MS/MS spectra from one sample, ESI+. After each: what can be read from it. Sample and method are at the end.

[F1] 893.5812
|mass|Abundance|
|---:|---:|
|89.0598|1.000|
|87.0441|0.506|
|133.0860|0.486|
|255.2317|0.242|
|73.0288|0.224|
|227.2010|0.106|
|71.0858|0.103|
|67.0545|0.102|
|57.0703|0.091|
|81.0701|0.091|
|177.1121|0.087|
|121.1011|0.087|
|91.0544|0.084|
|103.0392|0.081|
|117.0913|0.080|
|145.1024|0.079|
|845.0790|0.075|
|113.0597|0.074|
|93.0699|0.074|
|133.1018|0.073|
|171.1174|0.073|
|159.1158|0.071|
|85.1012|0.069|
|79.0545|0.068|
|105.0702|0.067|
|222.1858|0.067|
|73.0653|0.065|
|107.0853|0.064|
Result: Low-mass fragments fit 171.1174 C13H15+, 121.1011 C9H13+, 117.0913 C6H13O2+, 113.0597 C6H9O2+, 107.0853 C8H11+, 105.0702 C8H9+, 103.0392 C4H7O3+, 93.0699 C7H9+, 91.0544 C7H7+, 89.0598 C4H9O2+, 87.0441 C4H7O2+, 85.1012 C6H13+, 81.0701 C6H9+, 79.0545 C6H7+, 73.0653 C4H9O+, 73.0288 C3H5O2+, 71.0858 C5H11+, 67.0545 C5H7+, 57.0703 C4H9+. Possible markers: 89.0598 (polyethylene glycol unit). No confident formula. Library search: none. RT = 429 s

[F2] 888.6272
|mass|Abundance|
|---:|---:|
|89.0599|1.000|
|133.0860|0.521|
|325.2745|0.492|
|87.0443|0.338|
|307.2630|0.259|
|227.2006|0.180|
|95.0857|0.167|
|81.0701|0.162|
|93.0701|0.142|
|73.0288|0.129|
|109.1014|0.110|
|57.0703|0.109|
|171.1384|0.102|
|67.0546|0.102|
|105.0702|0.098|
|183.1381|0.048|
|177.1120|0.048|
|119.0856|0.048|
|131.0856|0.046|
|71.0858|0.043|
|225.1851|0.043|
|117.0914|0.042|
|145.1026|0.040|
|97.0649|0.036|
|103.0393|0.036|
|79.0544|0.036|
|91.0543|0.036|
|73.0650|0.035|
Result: Ion formula probably C44H90NO16+. Another ion of the same compound would help confirm this. Confidence 0.65. RT = 429 s.
Annotated peaks: 325.2745 C20H37O3+; 307.2630 C20H35O2+; 227.2006 C14H27O2+; 225.1851 C14H25O2+; 183.1381 C11H19O2+; 171.1384 C10H19O2+; 131.0856 C10H11+; 119.0856 C9H11+; 117.0914 C6H13O2+; 109.1014 C8H13+; 105.0702 C8H9+; 95.0857 C7H11+; 93.0701 C7H9+; 89.0599 C4H9O2+; 87.0443 C4H7O2+; 81.0701 C6H9+; 73.0288 C3H5O2+; 71.0858 C5H11+; 67.0546 C5H7+; 57.0703 C4H9+

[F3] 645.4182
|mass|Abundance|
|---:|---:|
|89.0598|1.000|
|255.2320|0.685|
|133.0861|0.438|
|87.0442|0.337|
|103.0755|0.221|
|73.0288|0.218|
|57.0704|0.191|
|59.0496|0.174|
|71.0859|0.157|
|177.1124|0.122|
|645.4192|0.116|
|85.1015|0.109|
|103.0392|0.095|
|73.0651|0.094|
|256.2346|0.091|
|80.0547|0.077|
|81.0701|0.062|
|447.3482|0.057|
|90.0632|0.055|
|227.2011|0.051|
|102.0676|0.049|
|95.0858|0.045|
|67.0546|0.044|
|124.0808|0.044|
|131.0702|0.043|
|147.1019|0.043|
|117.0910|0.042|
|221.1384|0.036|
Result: Low-mass fragments fit 103.0755 C5H11O2+, 103.0392 C4H7O3+, 89.0598 C4H9O2+, 87.0442 C4H7O2+, 85.1015 C6H13+, 81.0701 C6H9+, 73.0651 C4H9O+, 73.0288 C3H5O2+, 71.0859 C5H11+, 59.0496 C3H7O+, 57.0704 C4H9+. Possible markers: 89.0598 (polyethylene glycol unit). No confident formula. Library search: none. RT = 430 s

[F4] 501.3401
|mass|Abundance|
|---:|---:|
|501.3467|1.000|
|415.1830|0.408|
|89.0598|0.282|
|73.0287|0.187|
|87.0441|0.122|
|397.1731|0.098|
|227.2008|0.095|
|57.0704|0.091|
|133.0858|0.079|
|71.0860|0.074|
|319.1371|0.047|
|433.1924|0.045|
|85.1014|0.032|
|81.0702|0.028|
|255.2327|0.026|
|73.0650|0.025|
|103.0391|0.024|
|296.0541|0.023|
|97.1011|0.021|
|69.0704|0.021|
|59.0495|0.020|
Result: Low-mass fragments fit 103.0391 C4H7O3+, 97.1011 C7H13+, 89.0598 C4H9O2+, 87.0441 C4H7O2+, 85.1014 C6H13+, 81.0702 C6H9+, 73.0650 C4H9O+, 73.0287 C3H5O2+, 71.0860 C5H11+, 69.0704 C5H9+, 57.0704 C4H9+. Possible markers: 89.0598 (polyethylene glycol unit). No confident formula. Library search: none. RT = 430 s

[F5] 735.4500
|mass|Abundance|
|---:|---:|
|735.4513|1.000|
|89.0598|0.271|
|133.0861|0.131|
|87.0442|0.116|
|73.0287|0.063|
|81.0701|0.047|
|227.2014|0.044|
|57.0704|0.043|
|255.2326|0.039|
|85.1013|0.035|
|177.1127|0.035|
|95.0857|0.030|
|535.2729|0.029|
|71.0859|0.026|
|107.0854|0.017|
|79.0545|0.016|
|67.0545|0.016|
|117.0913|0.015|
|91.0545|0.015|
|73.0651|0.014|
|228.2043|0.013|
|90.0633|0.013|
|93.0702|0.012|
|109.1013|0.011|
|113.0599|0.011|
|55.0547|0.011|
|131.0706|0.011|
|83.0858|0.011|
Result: Tentatively CCCCCCCCCCCC(=O)OCCOCCOCCOCCOCCOCCOCCOCCOCCOCCOCCC(=O)O or a related isomer (C35H68O14, [M+Na]+). Another ion of the same compound would help confirm this. Confidence 0.50. RT = 430 s.
Annotated peaks: 735.4513 precursor; 535.2729 C23H44NaO12+; 255.2326 C16H31O2+; 227.2014 C14H27O2+; 131.0706 C6H11O3+; 117.0913 C6H13O2+; 113.0599 C6H9O2+; 109.1013 C8H13+; 107.0854 C8H11+; 95.0857 C7H11+; 93.0702 C7H9+; 91.0545 C7H7+; 89.0598 C4H9O2+; 87.0442 C4H7O2+; 85.1013 C6H13+; 81.0701 C6H9+; 79.0545 C6H7+; 73.0651 C4H9O+; 73.0287 C3H5O2+; 71.0859 C5H11+; 67.0545 C5H7+; 57.0704 C4H9+; 55.0547 C4H7+

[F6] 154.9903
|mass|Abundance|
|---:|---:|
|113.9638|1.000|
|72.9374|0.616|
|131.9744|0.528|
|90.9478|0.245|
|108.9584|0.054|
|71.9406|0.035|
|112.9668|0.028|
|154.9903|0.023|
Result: Reads as inorganic or metal-containing ion. Confidence 0.80. RT = 432 s

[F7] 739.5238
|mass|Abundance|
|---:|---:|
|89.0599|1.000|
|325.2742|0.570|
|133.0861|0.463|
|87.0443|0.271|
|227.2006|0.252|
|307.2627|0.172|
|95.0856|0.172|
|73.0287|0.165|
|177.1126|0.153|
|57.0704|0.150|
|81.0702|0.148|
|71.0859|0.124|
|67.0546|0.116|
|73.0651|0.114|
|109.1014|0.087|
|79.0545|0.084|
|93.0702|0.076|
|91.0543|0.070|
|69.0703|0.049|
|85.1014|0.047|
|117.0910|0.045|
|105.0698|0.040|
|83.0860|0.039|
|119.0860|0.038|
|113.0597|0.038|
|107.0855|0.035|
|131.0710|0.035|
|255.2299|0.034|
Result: Low-mass fragments fit 109.1014 C8H13+, 95.0856 C7H11+, 93.0702 C7H9+, 91.0543 C7H7+, 89.0599 C4H9O2+, 87.0443 C4H7O2+, 81.0702 C6H9+, 79.0545 C6H7+, 73.0651 C4H9O+, 73.0287 C3H5O2+, 71.0859 C5H11+, 67.0546 C5H7+, 57.0704 C4H9+. Possible markers: 89.0599 (polyethylene glycol unit). Ranked ion formulas (unconfirmed): C37H76N2O10P+, score 0.11. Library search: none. RT = 433 s

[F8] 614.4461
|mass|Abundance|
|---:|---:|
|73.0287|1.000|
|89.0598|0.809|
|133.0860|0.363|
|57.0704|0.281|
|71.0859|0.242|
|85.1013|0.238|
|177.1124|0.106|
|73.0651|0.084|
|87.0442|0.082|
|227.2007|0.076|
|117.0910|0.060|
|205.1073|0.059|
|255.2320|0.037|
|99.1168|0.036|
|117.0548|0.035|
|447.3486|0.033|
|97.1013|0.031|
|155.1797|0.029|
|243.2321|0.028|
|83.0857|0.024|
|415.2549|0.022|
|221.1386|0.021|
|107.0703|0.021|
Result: Tentatively CCCCCCCCCCCCOCCOCCOCCOCCOCCOCCOCCOCCOCC(=O)O or a related isomer (C30H60O11, [M+NH4]+). A better scan would help confirm this. Confidence 0.51. RT = 433 s.
Chance of each structure for C30H60O11 [M+NH4]+: CCCCCCCCCCCCOCCOCCOCCOCCOCCOCCOCCOCCOCC(=O)O, p=51%; other, p=49%
Annotated peaks: 227.2007 C14H27O2+; 205.1073 C9H17O5+; 117.0910 C6H13O2+; 89.0598 C4H9O2+; 87.0442 C4H7O2+; 85.1013 C6H13+; 73.0651 C4H9O+; 73.0287 C3H5O2+; 71.0859 C5H11+; 57.0704 C4H9+

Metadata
Instrument: Q Exactive
Method: C18 RP-UHPLC Q Exactive positive
Run type: blank
Data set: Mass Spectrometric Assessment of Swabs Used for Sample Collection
